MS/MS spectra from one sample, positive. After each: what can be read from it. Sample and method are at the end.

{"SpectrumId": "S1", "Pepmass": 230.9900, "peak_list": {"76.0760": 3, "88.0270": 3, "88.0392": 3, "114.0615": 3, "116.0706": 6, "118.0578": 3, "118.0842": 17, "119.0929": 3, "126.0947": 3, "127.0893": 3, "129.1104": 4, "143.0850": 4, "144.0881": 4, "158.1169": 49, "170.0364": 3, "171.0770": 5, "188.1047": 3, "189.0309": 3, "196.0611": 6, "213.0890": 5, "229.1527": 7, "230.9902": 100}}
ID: Best ion formula, uncertain: C6H8KO7+. Another ion of the same compound would help confirm this. Observed at 18 s.

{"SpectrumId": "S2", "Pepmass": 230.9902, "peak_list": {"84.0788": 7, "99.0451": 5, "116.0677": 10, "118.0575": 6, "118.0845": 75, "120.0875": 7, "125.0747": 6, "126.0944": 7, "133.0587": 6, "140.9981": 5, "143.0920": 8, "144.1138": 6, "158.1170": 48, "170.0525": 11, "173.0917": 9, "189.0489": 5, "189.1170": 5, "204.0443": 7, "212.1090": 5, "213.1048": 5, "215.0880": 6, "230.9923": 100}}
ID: Ion formula C6H8KO7+; adduct and structure open. Another ion of the same compound would help confirm this. Observed at 19 s.

{"SpectrumId": "S3", "Pepmass": 210.0605, "peak_list": {"86.0598": 6, "122.0822": 7, "129.0190": [54, "C5H5O4+ (loss of CH7NO3)"], "133.0208": 7, "139.0025": 39, "147.0290": [36, "C5H7O5+ (loss of CH5NO2)"], "150.0524": 13, "150.0736": 8, "150.9389": 7, "151.0587": 6, "157.0119": [37, "C6H5O5+ (loss of 2 H2O + NH3)"], "157.0507": 5, "167.0011": 7, "170.0848": 6, "175.0241": [100, "C6H7O6+ (loss of H2O + NH3)"], "188.0653": 6, "190.0362": 7, "191.0419": 8, "192.9952": 11, "193.0341": [74, "C6H9O7+ (loss of NH3)"], "194.0417": 9, "210.0616": [33, "C6H12NO7+ precursor"]}}
ID: Likely Citric acid, O=C(O)CC(O)(CC(=O)O)C(=O)O (C6H8O7, [M+NH4]+). Likely class: Carboxylic acids and derivatives. (p = 0.78). Observed at 19 s.
Candidates for C6H8O7 [M+NH4]+, with the chance of each: 0.78 Citric acid, O=C(O)CC(O)(CC(=O)O)C(=O)O; 0.03 Isocitric acid, O=C(O)CC(C(=O)O)C(O)C(=O)O; 0.19 not listed

{"SpectrumId": "S4", "Pepmass": 210.0609, "peak_list": {"89.0575": 4, "112.0849": 3, "129.0176": [38, "C5H5O4+ (loss of CH7NO3)"], "139.0033": 26, "147.0056": 3, "147.0290": [52, "C5H7O5+ (loss of CH5NO2)"], "148.0370": 4, "149.0379": 3, "150.0582": 5, "151.0955": 9, "157.0099": 14, "163.0630": 4, "165.0403": [7, "C5H9O6+ (loss of CH3NO)"], "166.0468": 4, "175.0234": [100, "C6H7O6+ (loss of H2O + NH3)"], "175.0927": 4, "176.0261": 8, "189.0004": 5, "193.0347": [73, "C6H9O7+ (loss of NH3)"], "194.0394": 9, "198.0097": 10, "210.0615": [47, "C6H12NO7+ precursor"]}}
ID: Likely Citric acid, O=C(O)CC(O)(CC(=O)O)C(=O)O (C6H8O7, [M+NH4]+). Likely class: Carboxylic acids and derivatives. (p = 0.79). Observed at 20 s.
Candidates for C6H8O7 [M+NH4]+, with the chance of each: 0.79 Citric acid, O=C(O)CC(O)(CC(=O)O)C(=O)O; 0.03 Isocitric acid, O=C(O)CC(C(=O)O)C(O)C(=O)O; 0.18 not listed

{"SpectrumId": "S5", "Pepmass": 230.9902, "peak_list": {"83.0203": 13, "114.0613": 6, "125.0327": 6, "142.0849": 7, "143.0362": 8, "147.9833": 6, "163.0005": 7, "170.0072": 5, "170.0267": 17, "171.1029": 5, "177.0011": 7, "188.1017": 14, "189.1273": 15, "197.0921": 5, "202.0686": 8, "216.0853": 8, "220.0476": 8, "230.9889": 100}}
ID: Ion formula C6H8KO7+; adduct and structure open. Another ion of the same compound would help confirm this. Observed at 21 s.

{"SpectrumId": "S6", "Pepmass": 210.0608, "peak_list": {"129.0172": [56, "C5H5O4+ (loss of CH7NO3)"], "130.0274": 11, "139.0028": 28, "143.0075": 9, "147.0285": [52, "C5H7O5+ (loss of CH5NO2)"], "148.0231": 6, "149.0449": [6, "C5H9O5+ (loss of CH3NO2)"], "150.0470": 5, "150.0629": 6, "151.0415": 6, "153.0392": [5, "C4H9O6+ (loss of C2H3NO)"], "157.0132": [39, "C6H5O5+ (loss of 2 H2O + NH3)"], "157.0848": 5, "165.0417": 5, "169.0393": 8, "175.0237": [100, "C6H7O6+ (loss of H2O + NH3)"], "176.0248": 14, "191.0041": 9, "193.0339": [92, "C6H9O7+ (loss of NH3)"], "194.0432": 8, "199.0195": 6, "210.0620": [50, "C6H12NO7+ precursor"]}}
ID: Likely Citric acid, O=C(O)CC(O)(CC(=O)O)C(=O)O (C6H8O7, [M+NH4]+). Likely class: Carboxylic acids and derivatives. (p = 0.78). Observed at 21 s.
Candidates for C6H8O7 [M+NH4]+, with the chance of each: 0.78 Citric acid, O=C(O)CC(O)(CC(=O)O)C(=O)O; 0.03 Isocitric acid, O=C(O)CC(C(=O)O)C(O)C(=O)O; 0.19 not listed

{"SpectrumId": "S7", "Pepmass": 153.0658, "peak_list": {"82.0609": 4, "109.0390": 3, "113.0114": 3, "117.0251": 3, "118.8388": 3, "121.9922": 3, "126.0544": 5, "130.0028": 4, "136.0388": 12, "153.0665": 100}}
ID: Tentatively N1-Methyl-4-pyridone-3-carboxamide, Cn1ccc(=O)c(C(N)=O)c1 (C7H8N2O2, [M+H]+). Observed at 23 s.

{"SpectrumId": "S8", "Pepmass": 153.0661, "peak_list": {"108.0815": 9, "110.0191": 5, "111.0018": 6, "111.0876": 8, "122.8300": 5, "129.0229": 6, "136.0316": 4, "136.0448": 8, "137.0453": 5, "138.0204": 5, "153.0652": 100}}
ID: Ion formula C7H9N2O2+; adduct and structure open. This scan alone may not settle the call. Observed at 24 s.

{"SpectrumId": "S9", "Pepmass": 147.0288, "peak_list": {"86.0576": 17, "87.0080": [10, "C3H3O3+ (loss of C2H4O2)"], "87.0399": 4, "100.9422": 4, "111.0029": 8, "119.0288": 7, "128.0823": 5, "128.9820": 12, "129.0180": [100, "C5H5O4+ (loss of H2O)"], "129.0456": 7, "129.0662": 9, "138.0237": 8, "147.0291": [8, "C5H7O5+ precursor"]}}
ID: Likely formula C5H6O5 ([M+H]+, ion C5H7O5+). This scan alone may not settle the call. (p = 0.73). Observed at 24 s.

{"SpectrumId": "S10", "Pepmass": 175.0232, "peak_list": {"85.0497": 8, "87.0009": 5, "88.0385": 4, "98.0566": 4, "111.0073": [17, "C5H3O3+ (loss of CH2O2 + H2O)"], "114.0544": 11, "114.9946": 5, "116.0754": 11, "125.0051": 6, "126.0074": 6, "128.0733": 5, "129.0191": [92, "C5H5O4+ (loss of CH2O2)"], "130.0005": 4, "130.0182": 10, "139.0017": 100, "147.0264": 25, "150.0144": 5, "156.0672": 6, "157.0132": [57, "C6H5O5+ (loss of H2O)"], "158.0126": 4, "158.0436": 8, "175.0235": [5, "C6H7O6+ precursor"]}}
ID: Tentatively Citric acid, O=C(O)CC(O)(CC(=O)O)C(=O)O (C6H8O7, [M+H-H2O]+). This scan alone may not settle the call. (p = 0.61). Observed at 25 s.
Candidates, with the chance of each: 0.61 Citric acid, O=C(O)CC(O)(CC(=O)O)C(=O)O as [M+H-H2O]+; 0.07 Aconitic acid, O=C(O)C=C(CC(=O)O)C(=O)O as [M+H]+; 0.32 not listed

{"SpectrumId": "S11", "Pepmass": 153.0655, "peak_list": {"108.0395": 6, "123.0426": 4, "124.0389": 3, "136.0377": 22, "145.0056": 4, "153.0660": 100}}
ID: Ion formula C7H9N2O2+; adduct and structure open. This scan alone may not settle the call. Observed at 25 s.

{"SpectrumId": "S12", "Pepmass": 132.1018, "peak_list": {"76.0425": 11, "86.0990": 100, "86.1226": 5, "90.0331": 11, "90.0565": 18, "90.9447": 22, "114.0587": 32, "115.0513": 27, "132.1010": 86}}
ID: Ion formula C6H14NO2+; adduct and structure open. Observed at 26 s.

{"SpectrumId": "S13", "Pepmass": 175.0242, "peak_list": {"76.9269": 6, "86.0623": 5, "87.0429": [6, "C4H7O2+ (loss of C2O4)"], "98.0610": 7, "111.0071": [22, "C5H3O3+ (loss of CH2O2 + H2O)"], "112.0412": 4, "114.0936": 6, "114.9993": 14, "128.0302": 5, "129.0173": [62, "C5H5O4+ (loss of CH2O2)"], "129.1734": 5, "130.0868": 8, "134.0829": 6, "139.0024": 95, "140.0030": 4, "147.0273": 6, "157.0125": [100, "C6H5O5+ (loss of H2O)"], "158.0432": 15, "158.0794": 7, "159.0996": 8, "161.0321": 8, "165.0395": 4}}
ID: Tentatively Citric acid, O=C(O)CC(O)(CC(=O)O)C(=O)O (C6H8O7, [M+H-H2O]+). This scan alone may not settle the call. (p = 0.60). Observed at 26 s.
Candidates for C6H8O7 [M+H-H2O]+, with the chance of each: 0.60 Citric acid, O=C(O)CC(O)(CC(=O)O)C(=O)O; 0.07 2-(dioxiran-3-ylmethyl)-2-hydroxybutanedioic acid, O=C(O)CC(O)(CC1OO1)C(=O)O; 0.04 2-[(3R)-3,5,5-trihydroxy-2-oxooxolan-3-yl]acetic acid, O=C(O)CC1(O)CC(O)(O)OC1=O; 0.29 not listed

{"SpectrumId": "S14", "Pepmass": 153.0659, "peak_list": {"80.9923": 2, "94.0760": 2, "99.0422": 2, "103.1389": 2, "109.0529": 2, "110.0337": 2, "118.0656": 2, "126.0217": 3, "131.9746": 4, "136.0397": [21, "C7H6NO2+ (loss of NH3)"], "137.0439": 2, "153.0671": [100, "C7H9N2O2+ precursor"]}}
ID: Tentatively N1-Methyl-4-pyridone-3-carboxamide, Cn1ccc(=O)c(C(N)=O)c1 (C7H8N2O2, [M+H]+). (p = 0.65). Observed at 28 s.
Candidates for C7H8N2O2 [M+H]+, with the chance of each: 0.65 N1-Methyl-4-pyridone-3-carboxamide, Cn1ccc(=O)c(C(N)=O)c1; 0.08 3-amino-2H-1,3-benzoxazol-6-ol, NN1COc2cc(O)ccc21; 0.27 not listed

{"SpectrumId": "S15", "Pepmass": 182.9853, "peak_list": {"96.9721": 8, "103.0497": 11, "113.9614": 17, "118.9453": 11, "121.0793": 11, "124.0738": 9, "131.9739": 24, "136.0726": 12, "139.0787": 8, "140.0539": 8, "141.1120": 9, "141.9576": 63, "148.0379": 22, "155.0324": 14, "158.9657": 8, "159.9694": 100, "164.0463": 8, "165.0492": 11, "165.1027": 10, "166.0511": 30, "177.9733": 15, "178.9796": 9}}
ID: Likely inorganic or metal-containing ion. This scan alone may not settle the call. (p = 0.78). Observed at 30 s.

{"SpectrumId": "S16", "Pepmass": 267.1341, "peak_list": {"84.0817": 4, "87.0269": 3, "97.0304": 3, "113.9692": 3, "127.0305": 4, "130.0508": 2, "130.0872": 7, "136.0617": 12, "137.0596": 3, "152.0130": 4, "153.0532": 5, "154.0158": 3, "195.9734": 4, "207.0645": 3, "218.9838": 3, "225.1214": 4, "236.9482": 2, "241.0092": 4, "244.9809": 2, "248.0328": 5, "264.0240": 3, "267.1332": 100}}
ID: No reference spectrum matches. No confident formula. Observed at 30 s.

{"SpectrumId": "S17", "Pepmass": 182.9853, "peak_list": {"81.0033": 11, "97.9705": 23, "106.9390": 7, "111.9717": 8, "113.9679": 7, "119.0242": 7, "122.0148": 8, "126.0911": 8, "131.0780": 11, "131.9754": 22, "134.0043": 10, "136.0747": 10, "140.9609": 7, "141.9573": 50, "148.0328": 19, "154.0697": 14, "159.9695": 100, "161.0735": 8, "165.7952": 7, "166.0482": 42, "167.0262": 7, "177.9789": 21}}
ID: Likely inorganic or metal-containing ion. This scan alone may not settle the call. (p = 0.78). Observed at 31 s.

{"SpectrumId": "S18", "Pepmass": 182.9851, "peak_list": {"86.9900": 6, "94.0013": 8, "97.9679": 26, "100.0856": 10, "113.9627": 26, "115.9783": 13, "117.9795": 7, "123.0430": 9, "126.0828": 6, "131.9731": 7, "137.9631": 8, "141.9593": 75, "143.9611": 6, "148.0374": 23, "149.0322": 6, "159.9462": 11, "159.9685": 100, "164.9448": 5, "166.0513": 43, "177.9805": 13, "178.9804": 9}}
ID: Likely inorganic or metal-containing ion. (p = 0.80). Observed at 33 s.

{"SpectrumId": "S19", "Pepmass": 153.0658, "peak_list": {"92.0476": 1, "113.9887": 1, "123.9852": 2, "125.0220": 1, "129.0210": 1, "135.0504": 1, "136.0406": [19, "C7H6NO2+ (loss of NH3)"], "136.0780": 1, "136.9281": 1, "151.0427": 1, "153.0658": [100, "C7H9N2O2+ precursor"]}}
ID: Tentatively N1-Methyl-4-pyridone-3-carboxamide, Cn1ccc(=O)c(C(N)=O)c1 (C7H8N2O2, [M+H]+). (p = 0.61). Observed at 35 s.
Candidates for C7H8N2O2 [M+H]+, with the chance of each: 0.61 N1-Methyl-4-pyridone-3-carboxamide, Cn1ccc(=O)c(C(N)=O)c1; 0.04 2,5-dihydroxybenzenecarboximidamide, N=C(N)c1cc(O)ccc1O; 0.03 2-cyano-2-(oxolan-2-ylidene)acetamide, N#CC(C(N)=O)=C1CCCO1; 0.32 not listed

{"SpectrumId": "S20", "Pepmass": 153.0658, "peak_list": {"80.8700": 1, "112.0401": [1, "C5H6NO2+ (loss of C2H3N)"], "130.0174": 1, "130.9921": 1, "134.0858": 1, "136.0398": [11, "C7H6NO2+ (loss of NH3)"], "137.0386": 1, "142.0161": 2, "153.0659": [100, "C7H9N2O2+ precursor"]}}
ID: Tentatively N1-Methyl-4-pyridone-3-carboxamide, Cn1ccc(=O)c(C(N)=O)c1 (C7H8N2O2, [M+H]+). (p = 0.65). Observed at 37 s.
Candidates for C7H8N2O2 [M+H]+, with the chance of each: 0.65 N1-Methyl-4-pyridone-3-carboxamide, Cn1ccc(=O)c(C(N)=O)c1; 0.03 2-methyl-4-oxo-3H-pyridine-3-carboxamide, CC1=NC=CC(=O)C1C(N)=O; 0.32 not listed

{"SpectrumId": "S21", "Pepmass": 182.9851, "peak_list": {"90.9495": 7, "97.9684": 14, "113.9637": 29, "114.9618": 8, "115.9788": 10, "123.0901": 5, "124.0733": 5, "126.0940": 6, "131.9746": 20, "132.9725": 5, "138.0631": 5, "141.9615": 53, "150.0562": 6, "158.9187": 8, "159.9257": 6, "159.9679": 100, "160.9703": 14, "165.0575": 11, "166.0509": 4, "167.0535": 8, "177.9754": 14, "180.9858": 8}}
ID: Likely inorganic or metal-containing ion. (p = 0.80). Observed at 41 s.

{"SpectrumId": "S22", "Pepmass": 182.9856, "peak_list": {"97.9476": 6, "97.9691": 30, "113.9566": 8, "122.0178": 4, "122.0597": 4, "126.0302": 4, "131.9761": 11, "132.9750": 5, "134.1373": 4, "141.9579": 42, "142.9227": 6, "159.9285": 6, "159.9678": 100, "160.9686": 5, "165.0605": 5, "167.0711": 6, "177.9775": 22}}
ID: Likely inorganic or metal-containing ion. (p = 0.80). Observed at 42 s.

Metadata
Organism: Mus musculus
MS platform: Bruker impact HD (Q-TOF)
Preparation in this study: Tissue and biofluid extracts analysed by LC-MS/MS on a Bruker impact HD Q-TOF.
Treatment: poly(I:C) (maternal immune stimulation)
Material: urine
Time: embryonic day 17.5
Title: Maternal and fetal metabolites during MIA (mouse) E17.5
Keywords: Microbiome, pregnancy, fetomaternal
Accession: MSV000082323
